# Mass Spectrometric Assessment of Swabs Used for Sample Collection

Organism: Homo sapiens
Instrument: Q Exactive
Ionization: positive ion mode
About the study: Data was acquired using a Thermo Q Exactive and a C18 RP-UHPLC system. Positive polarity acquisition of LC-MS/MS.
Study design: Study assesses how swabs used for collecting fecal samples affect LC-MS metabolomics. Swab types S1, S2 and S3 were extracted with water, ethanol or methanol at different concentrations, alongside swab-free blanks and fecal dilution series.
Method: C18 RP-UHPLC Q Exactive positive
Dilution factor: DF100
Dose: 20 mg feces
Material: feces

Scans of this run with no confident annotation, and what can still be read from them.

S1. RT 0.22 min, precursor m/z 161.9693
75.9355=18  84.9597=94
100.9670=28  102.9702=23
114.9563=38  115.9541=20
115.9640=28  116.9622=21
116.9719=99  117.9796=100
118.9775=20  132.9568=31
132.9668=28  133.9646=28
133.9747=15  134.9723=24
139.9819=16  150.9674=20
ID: Likely inorganic or metal-containing ion.

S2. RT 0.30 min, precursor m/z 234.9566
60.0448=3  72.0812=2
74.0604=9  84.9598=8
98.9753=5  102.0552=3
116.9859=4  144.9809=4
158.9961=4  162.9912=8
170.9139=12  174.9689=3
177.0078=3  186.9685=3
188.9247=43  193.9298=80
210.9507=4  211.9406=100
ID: Likely inorganic or metal-containing ion.

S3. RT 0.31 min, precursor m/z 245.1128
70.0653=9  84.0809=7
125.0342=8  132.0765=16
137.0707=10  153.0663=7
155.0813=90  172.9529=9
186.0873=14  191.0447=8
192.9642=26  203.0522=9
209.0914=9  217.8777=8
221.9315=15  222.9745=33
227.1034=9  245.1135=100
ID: Tentative composition C10H17N2O5+. This ion alone may not settle the call.
Peak formulas, by exact mass: 70.0653 C4H8N+ (loss of C6H9NO5) | 84.0809 C5H10N+ (loss of C5H7NO5) | 125.0342 C5H5N2O2+ (loss of C5H12O3) | 137.0707 C7H9N2O+ (loss of C3H8O4) | 153.0663 C7H9N2O2+ (loss of C3H8O3) | 155.0813 C7H11N2O2+ (loss of C3H6O3) | 209.0914 C10H13N2O3+ (loss of 2 H2O) | 227.1034 C10H15N2O4+ (loss of H2O) | 245.1135 C10H17N2O5+ (precursor)

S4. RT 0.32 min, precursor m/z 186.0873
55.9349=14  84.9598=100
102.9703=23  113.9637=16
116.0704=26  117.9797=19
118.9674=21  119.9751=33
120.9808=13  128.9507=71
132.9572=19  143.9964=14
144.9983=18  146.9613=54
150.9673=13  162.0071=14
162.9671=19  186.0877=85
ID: Tentative composition C7H12N3O3+. This scan alone may not settle the call. Some main peaks are unassigned, so the spectrum may be mixed.

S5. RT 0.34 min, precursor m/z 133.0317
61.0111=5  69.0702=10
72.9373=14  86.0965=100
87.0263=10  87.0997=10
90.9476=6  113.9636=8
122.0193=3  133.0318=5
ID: Low-mass fragments fit 69.0702 C5H9+. No confident formula. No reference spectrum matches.

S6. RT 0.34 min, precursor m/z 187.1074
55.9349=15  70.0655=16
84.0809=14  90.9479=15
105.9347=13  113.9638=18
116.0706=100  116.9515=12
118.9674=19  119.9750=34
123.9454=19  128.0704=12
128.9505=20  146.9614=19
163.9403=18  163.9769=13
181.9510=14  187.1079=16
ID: C8H15N2O3+; most likely C8H14N2O3 as [M+H]+. No structure assigned. Some main peaks are unassigned, so the spectrum may be mixed.

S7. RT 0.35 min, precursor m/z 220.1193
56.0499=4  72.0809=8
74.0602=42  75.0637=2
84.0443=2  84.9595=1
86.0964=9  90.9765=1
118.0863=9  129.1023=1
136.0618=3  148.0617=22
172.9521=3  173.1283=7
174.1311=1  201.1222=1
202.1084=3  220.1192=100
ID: [M+H]+ of C10H13N5O; best candidate, uncertain: Zeatin, CC(=CCNc1nc[nH]c2ncnc1-2)CO.
Peak formulas, by exact mass: 56.0499 C3H6N+ (loss of C7H8N4O) | 72.0809 C4H10N+ (loss of C6H4N4O) | 74.0602 C3H8NO+ (loss of C7H6N4) | 84.0443 C4H6NO+ (loss of C6H8N4) | 136.0618 C5H6N5+ (loss of C5H8O) | 148.0617 C6H6N5+ (loss of C4H8O) | 202.1084 C10H12N5+ (loss of H2O) | 220.1192 C10H14N5O+ (precursor)
Candidates for C10H13N5O [M+H]+, with the chance of each: Zeatin, CC(=CCNc1nc[nH]c2ncnc1-2)CO: 63% | 1-(7H-purin-6-yl)piperidin-4-ol, OC1CCN(c2ncnc3nc[nH]c23)CC1: 4% | not listed: 33%

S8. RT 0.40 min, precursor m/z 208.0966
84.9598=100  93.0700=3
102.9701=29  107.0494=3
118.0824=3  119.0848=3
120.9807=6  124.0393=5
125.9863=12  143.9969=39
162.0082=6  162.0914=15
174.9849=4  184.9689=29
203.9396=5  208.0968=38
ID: Composition C11H14NO3+; not identified further. This scan alone may not settle the call. Some main peaks are unassigned, so the spectrum may be mixed.

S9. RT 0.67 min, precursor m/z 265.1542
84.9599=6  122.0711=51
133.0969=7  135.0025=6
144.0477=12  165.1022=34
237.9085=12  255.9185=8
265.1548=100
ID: Composition C14H21N2O3+; not identified further. This scan alone may not settle the call.

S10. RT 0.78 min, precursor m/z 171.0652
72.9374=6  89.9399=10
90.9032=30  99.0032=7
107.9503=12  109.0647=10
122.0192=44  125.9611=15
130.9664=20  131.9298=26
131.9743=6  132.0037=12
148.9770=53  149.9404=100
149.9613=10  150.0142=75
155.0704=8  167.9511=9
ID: Composition C8H11O4+; not identified further. This scan alone may not settle the call. Some main peaks are unassigned, so the spectrum may be mixed.

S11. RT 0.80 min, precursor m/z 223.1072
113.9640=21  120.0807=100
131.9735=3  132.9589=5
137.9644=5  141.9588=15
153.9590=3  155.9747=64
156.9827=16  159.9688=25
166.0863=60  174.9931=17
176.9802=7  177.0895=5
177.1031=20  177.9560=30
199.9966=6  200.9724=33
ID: Likely Glycyl-phenylalanine, NCC(=O)NC(Cc1ccccc1)C(=O)O or a close isomer (C11H14N2O3, [M+H]+). Some main peaks are unassigned, so the spectrum may be mixed.

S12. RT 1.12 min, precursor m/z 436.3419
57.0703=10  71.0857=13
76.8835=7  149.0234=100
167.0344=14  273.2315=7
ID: C26H46NO4+; most likely C26H42O4 as [M+NH4]+. No structure assigned.
Peak formulas, by exact mass: 57.0703 C4H9+ | 71.0857 C5H11+ | 149.0234 C8H5O3+ | 167.0344 C8H7O4+
Candidates for C26H42O4 [M+NH4]+, with the chance of each: Dinonyl phthalate, CCCCCCCCCOC(=O)c1ccccc1C(=O)OCCCCCCCCC: 11% | Octyl decyl phthalate, CCCCCCCCCCOC(=O)c1ccccc1C(=O)OCCCCCCCC: 5% | 1-O-heptyl 2-O-undecyl benzene-1,2-dicarboxylate, CCCCCCCCCCCOC(=O)c1ccccc1C(=O)OCCCCCCC: 4% | bis(2-ethylheptyl) benzene-1,2-dicarboxylate, CCCCCC(CC)COC(=O)c1ccccc1C(=O)OCC(CC)CCCCC: 3% | not listed: 77%

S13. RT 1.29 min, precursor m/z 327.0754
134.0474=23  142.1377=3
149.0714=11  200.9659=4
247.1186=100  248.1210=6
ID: Tentative composition C12H15N4O5S+.
Peak formulas, by exact mass: 134.0474 C7H6N2O+• | 149.0714 C8H9N2O+ (loss of C4H6N2O4S) | 247.1186 C12H15N4O2+ (loss of SO3)

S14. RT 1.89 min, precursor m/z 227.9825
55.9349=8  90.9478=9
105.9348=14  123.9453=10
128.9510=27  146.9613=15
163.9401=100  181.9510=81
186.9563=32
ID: Likely inorganic or metal-containing ion.

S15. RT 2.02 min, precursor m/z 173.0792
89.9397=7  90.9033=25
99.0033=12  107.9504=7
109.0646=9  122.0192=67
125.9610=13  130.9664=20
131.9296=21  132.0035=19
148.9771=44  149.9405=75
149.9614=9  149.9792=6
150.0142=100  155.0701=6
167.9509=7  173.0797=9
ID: Tentative composition C6H14NaO4+. The call may need more than this one scan. Some main peaks are unassigned, so the spectrum may be mixed.

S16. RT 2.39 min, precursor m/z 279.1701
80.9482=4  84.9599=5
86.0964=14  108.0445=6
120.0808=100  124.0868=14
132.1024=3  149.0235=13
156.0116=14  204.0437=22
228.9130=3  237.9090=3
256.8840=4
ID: C15H23N2O3+; most likely C15H22N2O3 as [M+H]+. No structure assigned. This scan alone may not settle the call.
Peak formulas, by exact mass: 86.0964 C5H12N+ (loss of C10H11NO3) | 108.0445 C6H6NO+ (loss of C9H17NO2) | 120.0808 C8H10N+ (loss of C7H13NO3) | 149.0235 C8H5O3+ (loss of C7H18N2)

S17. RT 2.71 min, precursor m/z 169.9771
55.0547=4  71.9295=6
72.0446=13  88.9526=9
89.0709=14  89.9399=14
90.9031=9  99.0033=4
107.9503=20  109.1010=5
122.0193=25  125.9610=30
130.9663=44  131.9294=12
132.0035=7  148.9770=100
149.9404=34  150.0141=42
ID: Likely inorganic or metal-containing ion.

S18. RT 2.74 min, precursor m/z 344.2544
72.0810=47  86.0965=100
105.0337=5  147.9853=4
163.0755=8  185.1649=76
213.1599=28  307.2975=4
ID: Tentatively Val-Leu-Ile, CCC(C)C(NC(=O)C(CC(C)C)NC(=O)C(N)C(C)C)C(=O)O or a related isomer (C17H33N3O4, [M+H]+). Likely class: Polypeptides.
Peak formulas, by exact mass: 72.0810 C4H10N+ | 86.0965 C5H12N+ | 105.0337 C7H5O+ | 163.0755 C10H11O2+ (loss of C7H23N3O2) | 185.1649 C10H21N2O+ (loss of C7H13NO3) | 213.1599 C11H21N2O2+ (loss of C6H13NO2)
Candidates for C17H33N3O4 [M+H]+, with the chance of each: Val-Ile-Ile, CCC(C)C(NC(=O)C(NC(=O)C(N)C(C)C)C(C)CC)C(=O)O: 6% | Val-Ile-Leu, CCC(C)C(NC(=O)C(N)C(C)C)C(=O)NC(CC(C)C)C(=O)O: 4% | Val-Leu-Ile, CCC(C)C(NC(=O)C(CC(C)C)NC(=O)C(N)C(C)C)C(=O)O: 3% | not listed: 87%

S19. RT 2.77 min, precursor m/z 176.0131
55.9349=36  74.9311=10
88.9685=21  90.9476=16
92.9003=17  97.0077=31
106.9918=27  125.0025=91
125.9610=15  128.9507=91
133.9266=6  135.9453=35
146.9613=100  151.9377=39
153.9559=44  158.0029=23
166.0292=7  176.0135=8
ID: Losses from the precursor: H2O to 158.0029. No confident formula. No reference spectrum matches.

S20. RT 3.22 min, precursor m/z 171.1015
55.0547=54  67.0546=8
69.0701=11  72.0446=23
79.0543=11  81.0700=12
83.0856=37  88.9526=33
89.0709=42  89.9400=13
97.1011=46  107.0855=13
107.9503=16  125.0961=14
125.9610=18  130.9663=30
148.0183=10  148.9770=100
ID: Composition C9H15O3+; not identified further. This ion alone may not settle the call. Some main peaks are unassigned, so the spectrum may be mixed.

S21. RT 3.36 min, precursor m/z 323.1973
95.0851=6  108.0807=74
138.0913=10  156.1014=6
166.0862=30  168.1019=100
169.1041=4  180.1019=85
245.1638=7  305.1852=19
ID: Tentative composition C17H27N2O4+.
Peak formulas, by exact mass: 95.0851 C7H11+ | 108.0807 C7H10N+ | 138.0913 C8H12NO+ (loss of C9H15NO3) | 156.1014 C8H14NO2+ (loss of C9H13NO2) | 166.0862 C9H12NO2+ (loss of C8H15NO2) | 168.1019 C9H14NO2+ (loss of C8H13NO2) | 180.1019 C10H14NO2+ (loss of C7H13NO2) | 245.1638 C15H21N2O+ (loss of C2H6O3) | 305.1852 C17H25N2O3+ (loss of H2O)

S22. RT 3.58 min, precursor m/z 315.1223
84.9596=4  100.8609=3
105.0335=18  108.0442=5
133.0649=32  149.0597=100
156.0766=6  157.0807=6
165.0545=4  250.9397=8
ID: Likely Diethylene glycol dibenzoate, O=C(OCCOCCOC(=O)c1ccccc1)c1ccccc1 or a close isomer (C18H18O5, [M+H]+).
Peak formulas, by exact mass: 105.0335 C7H5O+ | 133.0649 C9H9O+ (loss of C9H10O4) | 149.0597 C9H9O2+ (loss of C9H10O3)
Candidates for C18H18O5 [M+H]+, with the chance of each: Diethylene glycol dibenzoate, O=C(OCCOCCOC(=O)c1ccccc1)c1ccccc1: 42% | not listed: 58%

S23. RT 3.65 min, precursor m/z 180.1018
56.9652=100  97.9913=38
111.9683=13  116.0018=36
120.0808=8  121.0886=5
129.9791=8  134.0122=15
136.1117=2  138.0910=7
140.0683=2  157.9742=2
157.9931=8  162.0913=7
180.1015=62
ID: Composition C10H14NO2+; not identified further. This scan alone may not settle the call. Some main peaks are unassigned, so the spectrum may be mixed.

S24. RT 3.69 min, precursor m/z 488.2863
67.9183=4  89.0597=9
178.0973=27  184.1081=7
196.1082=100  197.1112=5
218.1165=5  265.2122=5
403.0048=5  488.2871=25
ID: Low-mass fragments fit 89.0597 C4H9O2+. No confident formula. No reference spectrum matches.

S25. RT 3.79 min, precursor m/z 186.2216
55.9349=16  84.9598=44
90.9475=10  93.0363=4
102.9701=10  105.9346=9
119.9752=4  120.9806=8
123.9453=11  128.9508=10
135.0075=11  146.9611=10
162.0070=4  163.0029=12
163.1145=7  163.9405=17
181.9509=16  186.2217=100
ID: Tentative composition C12H28N+. The call may need more than this one scan. Some main peaks are unassigned, so the spectrum may be mixed.
